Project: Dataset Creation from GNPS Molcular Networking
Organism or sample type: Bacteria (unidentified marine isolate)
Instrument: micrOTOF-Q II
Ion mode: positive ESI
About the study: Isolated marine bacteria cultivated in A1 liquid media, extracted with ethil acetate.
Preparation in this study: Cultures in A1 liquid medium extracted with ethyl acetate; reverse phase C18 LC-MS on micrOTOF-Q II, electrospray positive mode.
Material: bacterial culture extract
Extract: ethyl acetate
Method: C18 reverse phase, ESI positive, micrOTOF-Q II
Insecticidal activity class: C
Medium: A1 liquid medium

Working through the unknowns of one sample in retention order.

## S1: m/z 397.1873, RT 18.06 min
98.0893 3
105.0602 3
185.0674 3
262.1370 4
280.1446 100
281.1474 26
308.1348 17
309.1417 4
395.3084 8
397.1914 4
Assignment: [M+H]+ of C21H24N4O4; a weak lead is CC(C)CC(NC(=O)c1cc2c(cn1)[nH]c1ccccc12)C(=O)NC(C)C(=O)O or something close to it. Likely class: Carboxylic acids and derivatives. Confidence 0.51.
Peak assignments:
- 280.1446 C17H18N3O+ (loss of C4H7NO3)
- 308.1348 C18H18N3O2+ (loss of C3H7NO2)
Ranked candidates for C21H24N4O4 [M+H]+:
- CC(C)CC(NC(=O)c1cc2c(cn1)[nH]c1ccccc12)C(=O)NC(C)C(=O)O 0.18
- CCC(C)C(NC(=O)c1cc2c(cn1)[nH]c1ccccc12)C(=O)NC(C)C(=O)O 0.11
- not listed 0.71

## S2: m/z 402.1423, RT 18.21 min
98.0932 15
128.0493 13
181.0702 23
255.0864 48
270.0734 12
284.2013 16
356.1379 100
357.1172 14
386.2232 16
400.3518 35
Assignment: Mass differences fit CH3NO to 357.1172, CH2O2 to 356.1379. Small ions: 128.0493 C9H6N+. Formula: undetermined. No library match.

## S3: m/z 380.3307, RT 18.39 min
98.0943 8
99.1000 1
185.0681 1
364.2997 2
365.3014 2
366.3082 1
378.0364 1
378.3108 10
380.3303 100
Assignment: Ion formula C27H42N+; adduct and structure open. A better scan would help confirm this.

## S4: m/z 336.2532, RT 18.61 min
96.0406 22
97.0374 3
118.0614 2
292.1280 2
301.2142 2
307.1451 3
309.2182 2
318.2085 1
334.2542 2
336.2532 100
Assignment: Formula: undetermined. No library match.

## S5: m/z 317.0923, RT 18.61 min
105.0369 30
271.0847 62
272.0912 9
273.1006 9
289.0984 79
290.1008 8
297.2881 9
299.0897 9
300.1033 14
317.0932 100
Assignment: Best ion formula, uncertain: C19H13N2O3+. Confidence 0.58.
Peak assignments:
- 271.0847 C18H11N2O+ (loss of CH2O2)
- 273.1006 C18H13N2O+ (loss of CO2)
- 289.0984 C18H13N2O2+ (loss of CO)
- 317.0932 C19H13N2O3+ (precursor)

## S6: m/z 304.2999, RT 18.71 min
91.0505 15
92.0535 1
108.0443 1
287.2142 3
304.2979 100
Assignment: Best ion formula, uncertain: C21H38N+.

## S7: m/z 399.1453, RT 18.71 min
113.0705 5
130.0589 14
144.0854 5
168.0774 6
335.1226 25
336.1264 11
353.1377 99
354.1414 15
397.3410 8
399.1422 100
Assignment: Best ion formula, uncertain: C22H23O7+. Confidence 0.60.
Peak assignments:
- 335.1226 C21H19O4+ (loss of CH2O2 + H2O)
- 353.1377 C21H21O5+ (loss of CH2O2)
- 399.1422 C22H23O7+ (precursor)

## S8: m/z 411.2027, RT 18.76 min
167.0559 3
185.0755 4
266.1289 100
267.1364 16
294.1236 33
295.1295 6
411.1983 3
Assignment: Likely CC(C)C(NC(=O)C(NC(=O)c1cc2c(cn1)[nH]c1ccccc12)C(C)C)C(=O)O or a close isomer (C22H26N4O4, [M+H]+). Confidence 0.74.
Peak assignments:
- 266.1289 C16H16N3O+ (loss of C6H11NO3)
- 267.1364 C18H19O2+ (loss of C4H8N4O2)
- 294.1236 C17H16N3O2+ (loss of C5H11NO2)
- 411.1983 C22H27N4O4+ (precursor)
Ranked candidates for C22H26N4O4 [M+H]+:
- CC(C)C(NC(=O)C(NC(=O)c1cc2c(cn1)[nH]c1ccccc12)C(C)C)C(=O)O 0.74
- not listed 0.26

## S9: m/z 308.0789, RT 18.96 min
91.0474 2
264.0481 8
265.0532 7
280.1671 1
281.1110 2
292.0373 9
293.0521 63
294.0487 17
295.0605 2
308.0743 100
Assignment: Formula candidates: C14H14NO7+, score 0.12. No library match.

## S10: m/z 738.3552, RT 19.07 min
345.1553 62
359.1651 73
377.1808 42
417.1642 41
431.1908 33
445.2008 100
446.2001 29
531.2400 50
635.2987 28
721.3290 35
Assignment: Mass differences fit NH3 to 721.3290. Formula candidates: C33H56NO17+, score 0.50; C46H48N3O6+, score 0.10. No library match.

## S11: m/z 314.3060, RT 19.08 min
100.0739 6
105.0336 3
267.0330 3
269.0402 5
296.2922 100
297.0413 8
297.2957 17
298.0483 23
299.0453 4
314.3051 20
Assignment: Mass differences fit H2O to 296.2922. Formula candidates: C19H40NO2+, score 0.89. The first would be C19H39NO2 as [M+H]+. If C19H40NO2+: fragment formulas: 296.2922 C19H38NO+, 100.0739 C5H10NO+. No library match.

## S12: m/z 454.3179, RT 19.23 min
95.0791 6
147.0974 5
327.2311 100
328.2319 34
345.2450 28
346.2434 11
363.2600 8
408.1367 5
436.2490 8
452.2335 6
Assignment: Best ion formula, uncertain: C25H44NO6+. Confidence 0.60.
Peak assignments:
- 327.2311 C22H31O2+ (loss of C3H13NO4)

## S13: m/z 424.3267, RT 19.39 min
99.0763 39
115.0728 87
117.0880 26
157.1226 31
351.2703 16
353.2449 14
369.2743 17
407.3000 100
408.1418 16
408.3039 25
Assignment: Mass differences fit NH3 to 407.3000. Formula: undetermined. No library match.

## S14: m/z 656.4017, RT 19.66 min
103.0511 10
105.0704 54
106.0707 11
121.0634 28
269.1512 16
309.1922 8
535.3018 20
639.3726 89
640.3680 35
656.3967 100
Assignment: Mass differences fit NH3 to 639.3726. Formula: undetermined. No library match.

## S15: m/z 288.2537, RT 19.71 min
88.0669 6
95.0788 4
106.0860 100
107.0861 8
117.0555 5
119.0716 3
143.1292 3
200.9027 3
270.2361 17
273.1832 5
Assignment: [M+H]+ of C16H33NO3; a weak lead is Lauryl diethanolamide, CCCCCCCCCCCC(=O)N(CCO)CCO or something close to it. Likely class: Fatty Acyls. Confidence 0.57.
Peak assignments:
- 106.0860 C4H12NO2+ (loss of C12H22O)
- 107.0861 C8H11+ (loss of C8H23NO3)
- 117.0555 C5H9O3+ (loss of C11H25N)
Ranked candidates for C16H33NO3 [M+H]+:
- Lauryl diethanolamide, CCCCCCCCCCCC(=O)N(CCO)CCO 0.57
- not listed 0.43

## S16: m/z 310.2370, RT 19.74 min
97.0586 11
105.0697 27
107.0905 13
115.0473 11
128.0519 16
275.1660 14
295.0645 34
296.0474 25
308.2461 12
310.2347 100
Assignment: Best ion formula, uncertain: C16H33NNaO3+. Another ion of the same compound would help confirm this.

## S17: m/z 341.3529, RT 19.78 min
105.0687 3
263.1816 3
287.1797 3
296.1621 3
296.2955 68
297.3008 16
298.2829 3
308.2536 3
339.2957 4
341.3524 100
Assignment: [M+H]+ of C21H44N2O; a weak lead is N-[3-(dimethylamino)propyl]hexadecanamide, CCCCCCCCCCCCCCCC(=O)NCCCN(C)C or something close to it. A better scan would help confirm this. Confidence 0.69.
Peak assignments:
- 105.0687 C8H9+
- 296.2955 C19H38NO+ (loss of C2H7N)
- 341.3524 C21H45N2O+ (precursor)
Ranked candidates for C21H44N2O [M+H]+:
- N-[3-(dimethylamino)propyl]hexadecanamide, CCCCCCCCCCCCCCCC(=O)NCCCN(C)C 0.69
- not listed 0.31

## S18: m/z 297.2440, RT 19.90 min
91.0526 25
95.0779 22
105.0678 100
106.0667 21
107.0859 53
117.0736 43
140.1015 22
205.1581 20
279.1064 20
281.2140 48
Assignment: Best ion formula, uncertain: C18H33O3+. Much of the strong signal is not assigned to this ion.

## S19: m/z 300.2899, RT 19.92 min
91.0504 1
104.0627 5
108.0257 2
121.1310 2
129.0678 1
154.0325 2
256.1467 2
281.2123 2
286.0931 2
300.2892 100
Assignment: Best ion formula, uncertain: C18H38NO2+.

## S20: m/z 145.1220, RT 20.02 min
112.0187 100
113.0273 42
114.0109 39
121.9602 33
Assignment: Likely formula C8H16O2 ([M+H]+, ion C8H17O2+). Much of the strong signal is not assigned to this ion.

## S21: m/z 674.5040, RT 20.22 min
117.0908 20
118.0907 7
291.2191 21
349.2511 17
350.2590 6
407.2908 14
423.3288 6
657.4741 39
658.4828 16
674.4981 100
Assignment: Mass differences fit NH3 to 657.4741. Formula candidates: C37H74NO5P2+, score 0.12. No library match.

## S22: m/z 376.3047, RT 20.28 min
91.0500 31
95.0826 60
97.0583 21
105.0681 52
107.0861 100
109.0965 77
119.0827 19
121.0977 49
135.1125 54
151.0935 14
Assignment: Small ions: 107.0861 C8H11+. Formula: undetermined. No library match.

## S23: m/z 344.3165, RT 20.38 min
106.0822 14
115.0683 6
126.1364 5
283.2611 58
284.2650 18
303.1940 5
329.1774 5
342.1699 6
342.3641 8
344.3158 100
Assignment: Best ion formula, uncertain: C20H42NO3+. Confidence 0.83.
Peak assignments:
- 283.2611 C18H35O2+ (loss of C2H7NO)
- 344.3158 C20H42NO3+ (precursor)

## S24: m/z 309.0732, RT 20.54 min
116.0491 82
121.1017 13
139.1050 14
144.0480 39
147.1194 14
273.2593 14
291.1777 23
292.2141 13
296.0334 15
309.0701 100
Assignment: Small ions: 121.1017 C9H13+. Formula: undetermined. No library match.

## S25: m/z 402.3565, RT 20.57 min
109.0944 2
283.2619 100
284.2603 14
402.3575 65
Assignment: [M]+ of C23H48NO4; a weak lead is 2-hexadecanoyloxyethyl-bis(2-hydroxyethyl)-methylazanium, CCCCCCCCCCCCCCCC(=O)OCC[N+](C)(CCO)CCO or something close to it. Confidence 0.69.
Peak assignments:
- 283.2619 C18H35O2+ (loss of C5H13NO2)
- 284.2603 C17H34NO2+ (loss of C6H14O2)
- 402.3575 C23H48NO4+ (precursor)
Ranked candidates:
- 2-hexadecanoyloxyethyl-bis(2-hydroxyethyl)-methylazanium, CCCCCCCCCCCCCCCC(=O)OCC[N+](C)(CCO)CCO as [M]+ 0.69
- 2-[2-[2-(methylamino)ethoxy]ethoxy]ethyl hexadecanoate, CCCCCCCCCCCCCCCC(=O)OCCOCCOCCNC as [M+H]+ 0.05
- not listed 0.26

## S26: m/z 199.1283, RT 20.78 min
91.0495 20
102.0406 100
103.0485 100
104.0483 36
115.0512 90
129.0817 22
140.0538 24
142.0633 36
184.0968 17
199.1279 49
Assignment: Mass differences fit C3H9N to 140.0538. Formula: undetermined. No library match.

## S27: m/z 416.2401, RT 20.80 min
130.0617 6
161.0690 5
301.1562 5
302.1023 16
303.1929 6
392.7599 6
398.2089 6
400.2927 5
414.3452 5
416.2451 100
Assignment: Formula: undetermined. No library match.

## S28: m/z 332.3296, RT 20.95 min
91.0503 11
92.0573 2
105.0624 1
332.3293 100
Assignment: Best ion formula, uncertain: C23H42N+.

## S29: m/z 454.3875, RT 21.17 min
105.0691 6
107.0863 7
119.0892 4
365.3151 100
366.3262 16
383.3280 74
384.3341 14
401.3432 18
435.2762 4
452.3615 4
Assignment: [M+NH4]+ of C27H48O4; a weak lead is 5beta-cholestane-3alpha,7alpha,12alpha,26-tetrol, CC(CO)CCCC(C)C1CCC2C3C(O)CC4CC(O)CCC4(C)C3CC(O)C12C or something close to it. Likely class: Steroids and steroid derivatives. Confidence 0.56.
Peak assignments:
- 105.0691 C8H9+
- 107.0863 C8H11+
- 365.3151 C27H41+ (loss of H11NO4)
- 383.3280 C27H43O+ (loss of H9NO3)
- 401.3432 C27H45O2+ (loss of 2 H2O + NH3)
Ranked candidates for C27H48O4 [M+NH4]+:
- Cholestane-3,7,12,25-tetrol, CC(CCCC(C)(C)O)C1CCC2C3C(O)CC4CC(O)CCC4(C)C3CC(O)C12C 0.08
- 5beta-Cholestane-3alpha,7alpha,12alpha,23-tetrol, CC(C)CC(O)CC(C)C1CCC2C3C(O)CC4CC(O)CCC4(C)C3CC(O)C12C 0.05
- 5beta-cholestane-3alpha,7alpha,12alpha,24-tetrol, CC(C)C(O)CCC(C)C1CCC2C3C(O)CC4CC(O)CCC4(C)C3CC(O)C12C 0.04
- 5beta-cholestane-3alpha,7alpha,12alpha,26-tetrol, CC(CO)CCCC(C)C1CCC2C3C(O)CC4CC(O)CCC4(C)C3CC(O)C12C 0.03
- not listed 0.80

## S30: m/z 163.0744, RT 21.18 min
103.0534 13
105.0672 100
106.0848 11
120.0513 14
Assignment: Best ion formula, uncertain: C10H11O2+. Much of the strong signal is not assigned to this ion.

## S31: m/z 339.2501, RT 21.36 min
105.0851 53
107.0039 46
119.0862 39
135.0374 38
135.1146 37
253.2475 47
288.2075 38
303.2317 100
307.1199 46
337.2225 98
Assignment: Mass differences fit C3H2O3 to 253.2475. Formula: undetermined. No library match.

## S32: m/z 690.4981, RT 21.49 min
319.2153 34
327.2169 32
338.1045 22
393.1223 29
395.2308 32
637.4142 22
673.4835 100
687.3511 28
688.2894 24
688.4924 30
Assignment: Formula candidates: C40H68NO8+, score 0.11. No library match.

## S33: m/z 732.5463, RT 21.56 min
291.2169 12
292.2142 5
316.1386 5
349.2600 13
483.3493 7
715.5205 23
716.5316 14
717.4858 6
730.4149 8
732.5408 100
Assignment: Mass differences fit NH3 to 715.5205. Formula candidates: C42H74N3O7+, score 0.10. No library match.

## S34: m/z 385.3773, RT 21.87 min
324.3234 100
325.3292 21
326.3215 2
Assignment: Likely formula C23H48N2O2 ([M+H]+, ion C23H49N2O2+). Confidence 0.72.
Peak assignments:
- 324.3234 C21H42NO+ (loss of C2H7NO)
Ranked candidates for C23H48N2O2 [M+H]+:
- N,N-dimethyl-3-(octadecanoylamino)propan-1-amine oxide, CCCCCCCCCCCCCCCCCC(=O)NCCC[N+](C)(C)[O-] 0.49
- not listed 0.51
